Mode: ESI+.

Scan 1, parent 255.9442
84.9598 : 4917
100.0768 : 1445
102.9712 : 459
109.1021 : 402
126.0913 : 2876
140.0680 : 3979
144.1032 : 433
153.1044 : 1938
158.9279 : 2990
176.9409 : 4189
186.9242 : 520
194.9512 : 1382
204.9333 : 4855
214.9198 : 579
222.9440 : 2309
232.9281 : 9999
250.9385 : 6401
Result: Reads as inorganic or metal-containing ion. Confidence 0.80. Eluted at 218 s.

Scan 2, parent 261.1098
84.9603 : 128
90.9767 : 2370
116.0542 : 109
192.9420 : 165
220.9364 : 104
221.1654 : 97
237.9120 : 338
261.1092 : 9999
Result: Composition C13H18NaO4+; not identified further. This ion alone may not settle the call. Eluted at 219 s.

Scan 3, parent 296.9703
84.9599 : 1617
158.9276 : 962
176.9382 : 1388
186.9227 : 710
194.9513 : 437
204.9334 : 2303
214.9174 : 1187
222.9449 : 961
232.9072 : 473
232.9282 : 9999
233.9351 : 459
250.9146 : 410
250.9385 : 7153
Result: Reads as inorganic or metal-containing ion. Confidence 0.80. Eluted at 208 s.

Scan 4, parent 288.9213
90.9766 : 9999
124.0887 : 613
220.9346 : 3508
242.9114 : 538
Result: Reads as inorganic or metal-containing ion. Confidence 0.80. Eluted at 217 s.

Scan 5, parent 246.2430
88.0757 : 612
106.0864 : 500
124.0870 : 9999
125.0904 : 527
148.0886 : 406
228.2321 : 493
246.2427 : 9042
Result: Composition C14H32NO2+; not identified further. Eluted at 220 s.

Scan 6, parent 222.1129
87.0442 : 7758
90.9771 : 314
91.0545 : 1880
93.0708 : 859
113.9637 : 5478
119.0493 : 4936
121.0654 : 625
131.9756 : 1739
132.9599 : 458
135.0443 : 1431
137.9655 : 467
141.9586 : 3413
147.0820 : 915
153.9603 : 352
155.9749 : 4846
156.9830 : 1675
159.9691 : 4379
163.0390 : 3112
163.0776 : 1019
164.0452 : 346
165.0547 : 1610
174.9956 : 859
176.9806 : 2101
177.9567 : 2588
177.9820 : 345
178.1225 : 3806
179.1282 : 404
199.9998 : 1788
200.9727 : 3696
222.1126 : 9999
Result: Best ion formula, uncertain: C12H16NO3+. Eluted at 215 s.

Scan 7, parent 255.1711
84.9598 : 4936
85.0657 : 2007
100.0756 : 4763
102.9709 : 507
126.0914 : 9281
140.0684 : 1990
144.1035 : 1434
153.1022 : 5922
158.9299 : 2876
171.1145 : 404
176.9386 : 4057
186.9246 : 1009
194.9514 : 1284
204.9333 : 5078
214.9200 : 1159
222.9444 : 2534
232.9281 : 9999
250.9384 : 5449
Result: Best ion formula, uncertain: C16H24NaO+. This ion alone may not settle the call. Much of the strong signal is not assigned to this ion. Eluted at 218 s.

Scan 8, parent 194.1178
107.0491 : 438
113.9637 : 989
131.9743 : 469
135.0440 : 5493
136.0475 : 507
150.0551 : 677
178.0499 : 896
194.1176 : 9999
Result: Likely formula C11H15NO2 ([M+H]+, ion C11H16NO2+). Confidence 0.73. Eluted at 205 s.
Peak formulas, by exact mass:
  194.1176 precursor
  150.0551 C8H8NO2+ (C3H8 lost)
  135.0440 C8H7O2+ (C3H9N lost)
  107.0491 C7H7O+ (C4H9NO lost)

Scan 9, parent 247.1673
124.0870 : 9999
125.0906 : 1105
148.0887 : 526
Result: Best ion formula, uncertain: C12H19N6+. Confidence 0.74. Eluted at 222 s.
Peak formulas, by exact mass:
  124.0870 C6H10N3+

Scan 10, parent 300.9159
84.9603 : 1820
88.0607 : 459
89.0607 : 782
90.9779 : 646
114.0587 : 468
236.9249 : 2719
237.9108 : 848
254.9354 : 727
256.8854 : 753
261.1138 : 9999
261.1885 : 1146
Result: Reads as inorganic or metal-containing ion. Confidence 0.80. Eluted at 224 s.

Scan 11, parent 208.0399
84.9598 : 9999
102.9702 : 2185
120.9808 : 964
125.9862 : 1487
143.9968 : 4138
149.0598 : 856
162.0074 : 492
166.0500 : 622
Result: Likely calcium adduct ion: CaC7H10N3O2+. Confidence 0.80. Eluted at 203 s.

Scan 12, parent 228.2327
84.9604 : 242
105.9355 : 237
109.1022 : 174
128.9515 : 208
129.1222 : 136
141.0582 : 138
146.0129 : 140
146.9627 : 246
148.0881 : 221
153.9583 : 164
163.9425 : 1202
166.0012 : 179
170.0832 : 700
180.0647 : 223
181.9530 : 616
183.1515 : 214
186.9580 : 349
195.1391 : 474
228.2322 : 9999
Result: Reads as inorganic or metal-containing ion. Confidence 0.80. Eluted at 204 s.

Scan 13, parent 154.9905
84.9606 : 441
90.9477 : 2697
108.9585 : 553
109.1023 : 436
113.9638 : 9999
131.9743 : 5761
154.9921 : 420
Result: Reads as inorganic or metal-containing ion. Confidence 0.80. Eluted at 220 s.

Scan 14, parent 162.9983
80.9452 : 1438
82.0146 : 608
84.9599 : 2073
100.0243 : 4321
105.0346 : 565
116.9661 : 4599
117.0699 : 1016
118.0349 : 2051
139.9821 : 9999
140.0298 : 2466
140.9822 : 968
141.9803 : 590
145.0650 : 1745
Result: Reads as inorganic or metal-containing ion. A better scan would help confirm this. Confidence 0.78. Eluted at 215 s.

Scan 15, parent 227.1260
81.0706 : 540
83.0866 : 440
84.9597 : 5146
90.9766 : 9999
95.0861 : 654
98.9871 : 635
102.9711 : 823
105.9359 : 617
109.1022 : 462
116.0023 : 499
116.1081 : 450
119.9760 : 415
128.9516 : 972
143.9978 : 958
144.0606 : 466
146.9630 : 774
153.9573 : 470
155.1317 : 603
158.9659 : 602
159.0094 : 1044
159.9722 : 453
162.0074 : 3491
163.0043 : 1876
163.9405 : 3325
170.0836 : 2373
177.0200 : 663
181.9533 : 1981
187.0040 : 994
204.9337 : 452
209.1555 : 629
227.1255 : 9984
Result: Best ion formula, uncertain: C10H20NaO4+. The call may need more than this one scan. Much of the strong signal is not assigned to this ion. Eluted at 214 s.

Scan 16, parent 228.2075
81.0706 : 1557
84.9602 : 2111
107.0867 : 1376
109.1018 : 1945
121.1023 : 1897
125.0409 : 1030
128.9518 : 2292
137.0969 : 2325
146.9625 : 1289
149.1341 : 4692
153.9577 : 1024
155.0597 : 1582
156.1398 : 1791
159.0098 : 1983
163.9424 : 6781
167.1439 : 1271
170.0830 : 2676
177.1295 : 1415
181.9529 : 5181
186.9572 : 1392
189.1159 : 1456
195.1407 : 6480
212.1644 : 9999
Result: Formula: undetermined. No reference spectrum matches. Eluted at 201 s.

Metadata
Source: Zea mays with Bacillus subtilis
Instrument: Q-Exactive
Preparation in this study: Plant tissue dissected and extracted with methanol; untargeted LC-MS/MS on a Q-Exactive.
Treatment: Bacillus subtilis inoculation
Extract: methanol
Material: corn plant tissue
Project: Corn-Bacillus Interaction V
Keywords: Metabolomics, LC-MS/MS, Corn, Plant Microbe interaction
